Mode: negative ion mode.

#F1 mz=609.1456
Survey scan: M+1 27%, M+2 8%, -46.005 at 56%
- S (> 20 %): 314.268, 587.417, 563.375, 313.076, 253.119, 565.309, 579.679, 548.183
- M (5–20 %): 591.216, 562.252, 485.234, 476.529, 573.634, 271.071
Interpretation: Ion formula probably C27H29O16-. Much of the strong signal is not assigned to this ion. Observed at 50.4 min. Collision energy 35.

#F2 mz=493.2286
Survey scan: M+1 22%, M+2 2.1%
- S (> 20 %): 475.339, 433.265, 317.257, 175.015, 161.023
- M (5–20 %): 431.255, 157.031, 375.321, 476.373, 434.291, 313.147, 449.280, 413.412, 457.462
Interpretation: The ion is C22H37O12-. This scan alone may not settle the call. Much of the strong signal is not assigned to this ion. Observed at 50.5 min. Collision energy 35.

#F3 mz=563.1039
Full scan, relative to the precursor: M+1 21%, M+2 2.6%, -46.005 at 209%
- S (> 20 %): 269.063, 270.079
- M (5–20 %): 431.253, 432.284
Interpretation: Ion formula probably C25H23O15-. This ion alone may not settle the call. Observed at 50.2 min. Collision energy 35.

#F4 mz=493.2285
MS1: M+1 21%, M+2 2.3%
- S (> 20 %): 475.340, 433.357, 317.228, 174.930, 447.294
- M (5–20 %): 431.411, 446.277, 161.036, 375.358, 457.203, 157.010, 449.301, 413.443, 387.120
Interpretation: The ion is C22H37O12-. This scan alone may not settle the call. Much of the strong signal is not assigned to this ion. Observed at 50.5 min. Collision energy 35.

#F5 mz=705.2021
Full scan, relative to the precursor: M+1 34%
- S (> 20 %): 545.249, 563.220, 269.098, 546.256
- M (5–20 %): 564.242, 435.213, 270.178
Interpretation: The ion is C33H37O17-. This scan alone may not settle the call. Much of the strong signal is not assigned to this ion. Observed at 50.4 min. Collision energy 35.

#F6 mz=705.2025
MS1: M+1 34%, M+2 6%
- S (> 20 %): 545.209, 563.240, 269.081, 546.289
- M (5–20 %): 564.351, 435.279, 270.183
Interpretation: The ion is C33H37O17-. This scan alone may not settle the call. Much of the strong signal is not assigned to this ion. Observed at 50.3 min. Collision energy 35.

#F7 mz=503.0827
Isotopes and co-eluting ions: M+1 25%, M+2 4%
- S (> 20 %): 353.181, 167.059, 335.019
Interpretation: Ion formula probably C23H19O13-. This ion alone may not settle the call. Much of the strong signal is not assigned to this ion. Observed at 50.2 min. Collision energy 35.

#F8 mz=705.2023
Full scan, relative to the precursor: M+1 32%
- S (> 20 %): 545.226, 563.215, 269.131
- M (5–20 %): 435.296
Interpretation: The ion is C33H37O17-. This scan alone may not settle the call. Much of the strong signal is not assigned to this ion. Observed at 50.4 min. Collision energy 35.

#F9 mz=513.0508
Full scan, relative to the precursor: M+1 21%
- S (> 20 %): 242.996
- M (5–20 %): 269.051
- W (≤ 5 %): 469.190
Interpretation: Tentative formulas, best first: C24H17O11S-, score 0.13. Observed at 50.3 min. Collision energy 35.

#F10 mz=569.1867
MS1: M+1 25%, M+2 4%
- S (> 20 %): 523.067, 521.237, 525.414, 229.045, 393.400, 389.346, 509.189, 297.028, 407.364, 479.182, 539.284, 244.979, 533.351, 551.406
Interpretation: Ion formula probably C26H33O14-. Much of the strong signal is not assigned to this ion. Observed at 50.5 min. Collision energy 35.

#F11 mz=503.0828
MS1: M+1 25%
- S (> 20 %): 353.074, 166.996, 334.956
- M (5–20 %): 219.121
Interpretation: Ion formula probably C23H19O13-. This ion alone may not settle the call. Much of the strong signal is not assigned to this ion. Observed at 50.2 min. Collision energy 35.

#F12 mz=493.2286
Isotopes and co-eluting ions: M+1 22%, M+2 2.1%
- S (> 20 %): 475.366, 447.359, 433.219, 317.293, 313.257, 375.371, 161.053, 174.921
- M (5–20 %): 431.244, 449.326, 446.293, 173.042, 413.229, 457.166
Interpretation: The ion is C22H37O12-. This scan alone may not settle the call. Much of the strong signal is not assigned to this ion. Observed at 50.5 min. Collision energy 35.

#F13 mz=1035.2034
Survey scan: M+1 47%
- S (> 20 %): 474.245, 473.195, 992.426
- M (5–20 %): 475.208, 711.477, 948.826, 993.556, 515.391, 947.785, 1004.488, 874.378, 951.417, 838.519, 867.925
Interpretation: Ion formula probably C48H43O26-. Observed at 50.1 min. Collision energy 35.

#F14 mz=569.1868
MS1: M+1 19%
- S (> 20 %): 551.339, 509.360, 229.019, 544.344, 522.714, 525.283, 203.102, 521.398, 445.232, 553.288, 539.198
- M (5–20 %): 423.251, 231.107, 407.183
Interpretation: Ion formula probably C26H33O14-. Much of the strong signal is not assigned to this ion. Observed at 50.6 min. Collision energy 35.

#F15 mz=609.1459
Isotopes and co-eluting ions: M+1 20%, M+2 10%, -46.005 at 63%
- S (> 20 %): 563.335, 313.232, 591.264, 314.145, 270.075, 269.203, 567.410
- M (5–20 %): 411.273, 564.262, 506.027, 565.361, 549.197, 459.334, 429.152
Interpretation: Ion formula probably C27H29O16-. This scan alone may not settle the call. Much of the strong signal is not assigned to this ion. Observed at 50.4 min. Collision energy 35.

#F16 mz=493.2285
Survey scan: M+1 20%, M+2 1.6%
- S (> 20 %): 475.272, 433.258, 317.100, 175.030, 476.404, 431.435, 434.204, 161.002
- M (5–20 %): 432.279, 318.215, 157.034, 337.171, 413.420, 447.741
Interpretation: The ion is C22H37O12-. This scan alone may not settle the call. Much of the strong signal is not assigned to this ion. Observed at 50.5 min. Collision energy 35.

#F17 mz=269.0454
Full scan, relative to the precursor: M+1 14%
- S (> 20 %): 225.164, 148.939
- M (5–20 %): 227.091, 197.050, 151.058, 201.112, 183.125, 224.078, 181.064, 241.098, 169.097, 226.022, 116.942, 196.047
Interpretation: Ion formula probably C15H9O5-. Much of the strong signal is not assigned to this ion. Observed at 50.1 min. Collision energy 35.

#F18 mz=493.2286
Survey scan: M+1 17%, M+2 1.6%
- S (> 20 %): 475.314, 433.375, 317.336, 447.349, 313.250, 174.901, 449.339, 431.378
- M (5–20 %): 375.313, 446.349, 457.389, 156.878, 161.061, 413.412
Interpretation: The ion is C22H37O12-. This scan alone may not settle the call. Much of the strong signal is not assigned to this ion. Observed at 50.4 min. Collision energy 35.

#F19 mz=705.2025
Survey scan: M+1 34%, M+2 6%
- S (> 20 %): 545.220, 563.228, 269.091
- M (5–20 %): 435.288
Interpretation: Likely formula C33H38O17 ([M-H]-, ion C33H37O17-). This scan alone may not settle the call. Observed at 50.3 min. Collision energy 35.

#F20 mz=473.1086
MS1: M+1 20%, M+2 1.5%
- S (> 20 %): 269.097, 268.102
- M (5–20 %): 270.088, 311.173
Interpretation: Likely formula C23H22O11 ([M-H]-, ion C23H21O11-). This scan alone may not settle the call. Observed at 50.2 min. Collision energy 35.
Assigned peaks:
- 269.097: C20H13O-

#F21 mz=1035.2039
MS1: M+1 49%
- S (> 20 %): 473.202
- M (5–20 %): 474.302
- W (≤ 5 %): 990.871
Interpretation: Ion formula probably C48H43O26-. Observed at 50.1 min. Collision energy 35.

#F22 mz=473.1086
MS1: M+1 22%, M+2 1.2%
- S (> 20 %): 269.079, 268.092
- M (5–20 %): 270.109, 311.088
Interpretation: The ion is C23H21O11-. This scan alone may not settle the call. Much of the strong signal is not assigned to this ion. Observed at 50.1 min. Collision energy 35.

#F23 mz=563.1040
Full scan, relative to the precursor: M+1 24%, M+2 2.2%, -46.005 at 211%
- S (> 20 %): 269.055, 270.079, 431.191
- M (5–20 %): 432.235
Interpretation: Ion formula probably C25H23O15-. This ion alone may not settle the call. Much of the strong signal is not assigned to this ion. Observed at 50.2 min. Collision energy 35.

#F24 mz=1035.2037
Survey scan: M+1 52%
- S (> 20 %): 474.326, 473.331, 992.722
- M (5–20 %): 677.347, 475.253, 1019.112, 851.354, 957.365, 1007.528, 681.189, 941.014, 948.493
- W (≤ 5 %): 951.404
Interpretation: Ion formula probably C48H43O26-. Much of the strong signal is not assigned to this ion. Observed at 50.1 min. Collision energy 35.

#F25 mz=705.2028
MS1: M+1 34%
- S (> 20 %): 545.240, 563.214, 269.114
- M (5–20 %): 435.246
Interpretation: Ion formula probably C33H37O17-. This scan alone may not settle the call. Observed at 50.3 min. Collision energy 35.

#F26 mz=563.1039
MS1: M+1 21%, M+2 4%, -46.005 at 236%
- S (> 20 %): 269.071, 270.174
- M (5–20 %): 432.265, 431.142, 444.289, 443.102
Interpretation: Ion formula probably C25H23O15-. This scan alone may not settle the call. Much of the strong signal is not assigned to this ion. Observed at 50.2 min. Collision energy 35.

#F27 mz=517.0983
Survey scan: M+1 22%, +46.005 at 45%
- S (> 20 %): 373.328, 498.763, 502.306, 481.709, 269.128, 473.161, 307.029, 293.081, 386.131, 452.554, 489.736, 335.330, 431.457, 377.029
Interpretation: Ion formula probably C24H21O13-. Much of the strong signal is not assigned to this ion. Observed at 50.5 min. Collision energy 35.

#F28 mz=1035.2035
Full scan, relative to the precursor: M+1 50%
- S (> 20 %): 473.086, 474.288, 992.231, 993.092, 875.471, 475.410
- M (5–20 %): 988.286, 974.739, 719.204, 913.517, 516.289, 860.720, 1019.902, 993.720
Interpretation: Ion formula probably C48H43O26-. Observed at 50.1 min. Collision energy 35.

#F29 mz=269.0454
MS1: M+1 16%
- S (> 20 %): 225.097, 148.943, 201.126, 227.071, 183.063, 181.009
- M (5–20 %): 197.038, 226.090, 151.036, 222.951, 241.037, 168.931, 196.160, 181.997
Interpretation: Ion formula probably C15H9O5-. Much of the strong signal is not assigned to this ion. Observed at 50.1 min. Collision energy 35.

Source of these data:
Listed for the study as a whole: Petroselinum crispum, blank sample
Acquired on: LTQ-FT (Thermo Fisher Scientific)
This injection: tissue: root; cultivar: Paramount; organism: Petroselinum crispum; treatment: cultivation shelf grown, 34S labeled
Dataset: LC-MS analysis of parsley
